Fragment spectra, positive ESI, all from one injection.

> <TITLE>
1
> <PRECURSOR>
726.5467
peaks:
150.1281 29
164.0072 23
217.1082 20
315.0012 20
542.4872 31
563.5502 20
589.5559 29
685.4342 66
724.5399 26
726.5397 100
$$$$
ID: Tentative composition C39H78NNaO7P+. This ion alone may not settle the call. It comes off at 811 s.

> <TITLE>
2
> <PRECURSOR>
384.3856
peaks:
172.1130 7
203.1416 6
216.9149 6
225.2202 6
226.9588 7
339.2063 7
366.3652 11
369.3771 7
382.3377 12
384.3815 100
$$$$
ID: Tentative composition C24H50NO2+. A better scan would help confirm this. It comes off at 812 s.

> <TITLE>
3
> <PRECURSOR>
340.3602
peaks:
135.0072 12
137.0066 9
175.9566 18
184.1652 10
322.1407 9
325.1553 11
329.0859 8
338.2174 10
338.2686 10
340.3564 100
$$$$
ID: Tentative composition C22H46NO+. A better scan would help confirm this. It comes off at 813 s.

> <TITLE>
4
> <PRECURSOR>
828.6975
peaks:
150.1283 14 <C10H16N+>
184.0707 17
216.9296 11
252.2678 13 <C17H34N+>
264.2685 100 <C18H34N+>
265.2720 11
648.6271 23 <C42H82NO3+>
649.6264 15 <C46H81O+>
810.6807 30 <C48H92NO8+ loss of H2O>
811.6836 18
$$$$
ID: Likely formula C48H93NO9 ([M+H]+, ion C48H94NO9+). (p = 0.98). It comes off at 815 s.

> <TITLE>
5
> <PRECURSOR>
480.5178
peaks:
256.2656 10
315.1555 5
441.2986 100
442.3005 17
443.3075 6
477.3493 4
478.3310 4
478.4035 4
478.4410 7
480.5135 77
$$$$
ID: Tentative composition C32H66NO+. Some main peaks are unassigned, so the spectrum may be mixed. It comes off at 818 s.

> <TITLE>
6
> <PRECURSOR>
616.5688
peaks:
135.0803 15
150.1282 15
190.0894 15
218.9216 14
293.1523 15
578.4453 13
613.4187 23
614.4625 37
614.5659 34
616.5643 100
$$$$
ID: Tentative composition C38H75NNaO3+. This ion alone may not settle the call. It comes off at 820 s.

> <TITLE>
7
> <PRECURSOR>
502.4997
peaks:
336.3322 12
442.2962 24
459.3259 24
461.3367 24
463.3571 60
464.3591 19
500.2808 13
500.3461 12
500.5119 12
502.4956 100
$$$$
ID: Tentative composition C32H65NNaO+. This ion alone may not settle the call. Some main peaks are unassigned, so the spectrum may be mixed. It comes off at 820 s.

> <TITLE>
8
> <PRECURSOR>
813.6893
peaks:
150.1283 15 <C10H16N+>
172.1129 7 <C12H14N+>
184.0739 100
252.2671 8 <C17H34N+>
264.2700 19 <C18H34N+>
393.3012 8
748.5189 7
796.6674 23
810.5944 7
813.6852 18 <precursor>
$$$$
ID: Likely the lipid SM 42:2;O2 (C47H93N2O6P, [M+H]+). (p = 0.74). It comes off at 821 s.

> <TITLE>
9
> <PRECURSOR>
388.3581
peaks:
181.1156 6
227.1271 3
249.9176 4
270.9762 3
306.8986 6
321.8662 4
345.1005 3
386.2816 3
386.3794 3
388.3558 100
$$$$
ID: Tentative composition C24H47NNaO+. This ion alone may not settle the call. It comes off at 822 s.

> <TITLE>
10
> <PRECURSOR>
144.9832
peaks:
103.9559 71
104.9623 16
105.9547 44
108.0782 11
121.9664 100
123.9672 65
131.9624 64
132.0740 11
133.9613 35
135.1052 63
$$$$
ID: Likely inorganic or metal-containing ion. (p = 0.80). It comes off at 823 s.

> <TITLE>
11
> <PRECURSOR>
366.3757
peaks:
102.0933 4
111.0780 5
158.1562 5
186.1884 4
199.9632 4
284.2943 77 <C18H38NO+ loss of C6H10>
285.2992 30
286.3092 4 <C18H40NO+ loss of C6H8>
364.2226 4
366.3725 100 <precursor>
$$$$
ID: Likely formula C24H47NO ([M+H]+, ion C24H48NO+). (p = 0.81). It comes off at 823 s.

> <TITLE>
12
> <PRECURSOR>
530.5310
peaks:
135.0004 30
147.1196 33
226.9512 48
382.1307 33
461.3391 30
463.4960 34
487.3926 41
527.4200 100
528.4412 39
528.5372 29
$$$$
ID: Tentative composition C34H69NNaO+. This ion alone may not settle the call. Some main peaks are unassigned, so the spectrum may be mixed. It comes off at 826 s.

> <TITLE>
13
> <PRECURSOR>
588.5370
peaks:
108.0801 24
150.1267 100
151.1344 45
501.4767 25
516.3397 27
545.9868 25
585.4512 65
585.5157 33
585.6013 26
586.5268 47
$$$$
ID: The ion is C36H71NNaO3+. This ion alone may not settle the call. It comes off at 826 s.

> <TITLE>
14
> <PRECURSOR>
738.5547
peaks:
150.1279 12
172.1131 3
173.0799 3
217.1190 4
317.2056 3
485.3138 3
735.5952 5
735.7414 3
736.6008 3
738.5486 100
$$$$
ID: Tentative composition C40H77NNaO9+. This ion alone may not settle the call. It comes off at 830 s.

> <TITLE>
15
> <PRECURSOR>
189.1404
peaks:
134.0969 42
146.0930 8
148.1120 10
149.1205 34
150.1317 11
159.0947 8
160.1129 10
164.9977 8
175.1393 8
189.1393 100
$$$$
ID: Tentative composition C12H17N2+. A better scan would help confirm this. It comes off at 832 s.

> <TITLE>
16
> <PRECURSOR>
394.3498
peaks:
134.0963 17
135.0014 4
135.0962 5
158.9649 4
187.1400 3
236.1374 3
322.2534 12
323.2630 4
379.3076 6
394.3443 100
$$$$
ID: [M+H]+ of C28H43N; a weak lead is DODPA, CC(C)(C)CC(C)(C)c1ccc(Nc2ccc(C(C)(C)CC(C)(C)C)cc2)cc1 or something close to it. It comes off at 836 s.

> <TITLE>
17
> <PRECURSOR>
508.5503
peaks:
135.0048 2
256.2618 13 <C16H34NO+>
257.2705 2
270.3123 3 <C18H40N+>
284.2931 8 <C18H38NO+>
465.3654 3
467.3409 2
469.3405 3
506.4671 2
508.5457 100 <precursor>
$$$$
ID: Likely formula C34H69NO ([M+H]+, ion C34H70NO+). (p = 0.74). It comes off at 837 s.
Structure candidates for C34H69NO [M+H]+, most likely first: N-octadecylhexadecanamide, CCCCCCCCCCCCCCCCCCNC(=O)CCCCCCCCCCCCCCC 0.45 | N-hexadecyloctadecanamide, CCCCCCCCCCCCCCCCCC(=O)NCCCCCCCCCCCCCCCC 0.10 | other 0.45

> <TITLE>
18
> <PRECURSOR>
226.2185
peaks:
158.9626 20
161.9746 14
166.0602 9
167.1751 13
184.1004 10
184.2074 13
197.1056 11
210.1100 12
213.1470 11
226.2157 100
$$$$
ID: Tentative composition C14H28NO+. A better scan would help confirm this. It comes off at 841 s.

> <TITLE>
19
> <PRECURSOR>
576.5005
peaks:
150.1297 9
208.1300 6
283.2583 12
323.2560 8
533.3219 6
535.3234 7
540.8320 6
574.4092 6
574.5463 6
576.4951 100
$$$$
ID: Tentative composition C34H67NNaO4+. This ion alone may not settle the call. It comes off at 843 s.

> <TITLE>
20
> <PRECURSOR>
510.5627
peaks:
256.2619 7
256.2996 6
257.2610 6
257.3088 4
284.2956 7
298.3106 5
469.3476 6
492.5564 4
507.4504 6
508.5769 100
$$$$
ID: The ion is C34H72NO+. A better scan would help confirm this. Some main peaks are unassigned, so the spectrum may be mixed. It comes off at 850 s.

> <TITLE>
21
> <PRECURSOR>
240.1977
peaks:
97.1002 5 <C7H13+>
110.0819 6
125.0982 11
152.1047 8
173.0807 5
177.1151 5
181.1594 39 <C12H21O+ loss of C2H5NO>
182.1677 5
224.1347 6
240.1955 100 <precursor>
$$$$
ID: Tentative composition C14H26NO2+. A better scan would help confirm this. (p = 0.83). It comes off at 852 s.

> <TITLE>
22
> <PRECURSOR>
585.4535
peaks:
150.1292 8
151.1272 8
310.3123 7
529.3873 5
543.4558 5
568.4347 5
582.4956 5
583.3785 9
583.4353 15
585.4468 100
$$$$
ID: Neutral losses: C4H8 to 529.3873. By mass alone: 150.1292 C10H16N+. It comes off at 852 s.

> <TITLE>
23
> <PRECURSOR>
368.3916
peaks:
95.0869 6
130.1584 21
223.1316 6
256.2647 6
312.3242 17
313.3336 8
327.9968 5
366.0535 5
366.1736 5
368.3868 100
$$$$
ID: Tentative composition C24H50NO+. A better scan would help confirm this. It comes off at 854 s.

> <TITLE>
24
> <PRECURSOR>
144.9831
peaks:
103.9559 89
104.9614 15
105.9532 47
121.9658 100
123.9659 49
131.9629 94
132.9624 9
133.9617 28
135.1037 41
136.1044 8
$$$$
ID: Likely inorganic or metal-containing ion. (p = 0.80). It comes off at 854 s.

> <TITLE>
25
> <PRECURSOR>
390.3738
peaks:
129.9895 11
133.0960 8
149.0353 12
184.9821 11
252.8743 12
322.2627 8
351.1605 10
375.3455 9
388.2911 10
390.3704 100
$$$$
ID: Tentative composition C24H49NNaO+. This ion alone may not settle the call. It comes off at 855 s.

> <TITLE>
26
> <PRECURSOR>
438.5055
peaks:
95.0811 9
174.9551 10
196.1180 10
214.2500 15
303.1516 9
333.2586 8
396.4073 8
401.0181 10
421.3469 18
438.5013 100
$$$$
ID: Tentative composition C30H64N+. A better scan would help confirm this. It comes off at 857 s.

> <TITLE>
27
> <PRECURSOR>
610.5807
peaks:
150.1268 23 <C10H16N+>
308.2915 9 <C20H38NO+>
310.3102 100 <C20H40NO+>
311.3154 29
328.3219 40 <C20H42NO2+>
329.3224 8
570.4606 9
592.5678 29 <C38H74NO3+ loss of H2O>
593.5709 26
608.5117 10
$$$$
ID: Likely formula C38H75NO4 ([M+H]+, ion C38H76NO4+). (p = 0.92). It comes off at 857 s.

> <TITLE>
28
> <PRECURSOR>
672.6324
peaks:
150.1270 100 <C10H16N+>
151.1301 24
164.1555 10
173.0232 12
233.0805 9
311.2864 9
616.1700 9
669.5187 11
670.6334 30
672.6301 23 <precursor>
$$$$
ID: Tentatively the lipid Cer 42:1;O2 (C42H83NO3, [M+Na]+). This ion alone may not settle the call. (p = 0.67). It comes off at 862 s.

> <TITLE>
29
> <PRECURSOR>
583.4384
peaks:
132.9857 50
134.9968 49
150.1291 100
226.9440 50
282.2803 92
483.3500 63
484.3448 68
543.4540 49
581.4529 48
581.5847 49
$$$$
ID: By mass alone: 150.1291 C10H16N+. It comes off at 866 s.

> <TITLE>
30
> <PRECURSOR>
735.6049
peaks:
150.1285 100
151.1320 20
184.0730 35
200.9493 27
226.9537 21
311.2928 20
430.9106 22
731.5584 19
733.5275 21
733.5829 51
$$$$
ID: Tentatively the lipid PC O-32:1 (C40H80NO7P, [M+NH4]+). It comes off at 866 s.

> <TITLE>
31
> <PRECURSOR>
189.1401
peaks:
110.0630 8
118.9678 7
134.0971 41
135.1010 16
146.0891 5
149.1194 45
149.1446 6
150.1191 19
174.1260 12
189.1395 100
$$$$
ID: The ion is C12H17N2+. A better scan would help confirm this. It comes off at 867 s.

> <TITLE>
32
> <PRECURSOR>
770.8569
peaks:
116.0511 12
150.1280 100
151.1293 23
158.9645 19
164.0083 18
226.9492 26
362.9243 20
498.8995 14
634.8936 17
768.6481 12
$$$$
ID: By mass alone: 150.1280 C10H16N+. It comes off at 868 s.

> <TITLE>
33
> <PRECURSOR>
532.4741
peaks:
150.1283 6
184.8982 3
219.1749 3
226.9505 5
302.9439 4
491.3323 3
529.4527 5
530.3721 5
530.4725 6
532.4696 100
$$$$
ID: Tentative composition C32H63NNaO3+. This ion alone may not settle the call. It comes off at 868 s.

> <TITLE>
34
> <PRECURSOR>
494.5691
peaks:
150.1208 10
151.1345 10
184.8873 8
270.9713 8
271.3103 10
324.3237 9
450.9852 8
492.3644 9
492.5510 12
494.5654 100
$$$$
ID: Tentative composition C34H72N+. It comes off at 870 s.

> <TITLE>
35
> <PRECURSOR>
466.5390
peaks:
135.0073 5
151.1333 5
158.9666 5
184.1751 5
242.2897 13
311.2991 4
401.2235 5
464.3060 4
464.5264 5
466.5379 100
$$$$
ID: Tentative composition C32H68N+. A better scan would help confirm this. It comes off at 872 s.

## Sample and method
Source: Streptococcus parasanguinis
MS platform: maXis
Material: biofilm extract
Title: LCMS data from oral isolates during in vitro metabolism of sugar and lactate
Keywords: oral bacteria
